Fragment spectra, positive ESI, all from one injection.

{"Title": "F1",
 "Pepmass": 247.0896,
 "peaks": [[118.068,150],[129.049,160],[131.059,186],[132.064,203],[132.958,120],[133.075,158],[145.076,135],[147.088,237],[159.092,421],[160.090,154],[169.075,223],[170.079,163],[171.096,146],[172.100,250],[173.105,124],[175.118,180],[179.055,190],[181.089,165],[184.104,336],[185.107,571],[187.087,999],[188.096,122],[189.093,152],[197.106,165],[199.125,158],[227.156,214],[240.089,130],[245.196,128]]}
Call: Tentative formulas, best first: C13H15N2OS+ (score 0.62, explains 64%). The first would be C13H14N2OS as [M+H]+. Under C13H15N2OS+: fragment formulas: 199.125 C13H15N2+, 197.106 C13H13N2+, 187.087 C11H11N2O+, 185.107 C12H13N2+, 179.055 C10H11OS+, 169.075 C11H9N2+, 159.092 C10H11N2+, 133.075 C8H9N2+, 129.049 C5H9N2S+. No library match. tR 287 s.

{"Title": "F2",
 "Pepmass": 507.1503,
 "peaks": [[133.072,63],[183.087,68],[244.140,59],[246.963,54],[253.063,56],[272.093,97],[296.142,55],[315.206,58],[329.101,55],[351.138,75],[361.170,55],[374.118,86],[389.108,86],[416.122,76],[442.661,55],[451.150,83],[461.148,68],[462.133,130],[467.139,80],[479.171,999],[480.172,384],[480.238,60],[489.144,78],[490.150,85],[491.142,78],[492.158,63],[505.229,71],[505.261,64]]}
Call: Tentative composition C25H23N4O8+. Much of the strong signal is not assigned to this ion. tR 292 s.

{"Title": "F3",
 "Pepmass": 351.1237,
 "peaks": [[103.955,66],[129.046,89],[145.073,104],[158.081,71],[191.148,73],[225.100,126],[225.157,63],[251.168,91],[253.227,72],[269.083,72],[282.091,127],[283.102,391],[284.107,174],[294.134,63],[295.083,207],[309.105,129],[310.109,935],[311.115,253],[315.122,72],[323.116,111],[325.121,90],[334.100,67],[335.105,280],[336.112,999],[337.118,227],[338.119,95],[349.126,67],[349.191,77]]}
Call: Tentative formulas, best first: C22H15N4O+ (score 0.22, explains 87%). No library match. tR 287 s.

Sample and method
MS platform: impact
Material: sea spray aerosol
Extract: aerosol headspace collection
Method: injection 10 uL
Data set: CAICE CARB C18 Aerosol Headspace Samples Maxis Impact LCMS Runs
Tags: CAICE
MassIVE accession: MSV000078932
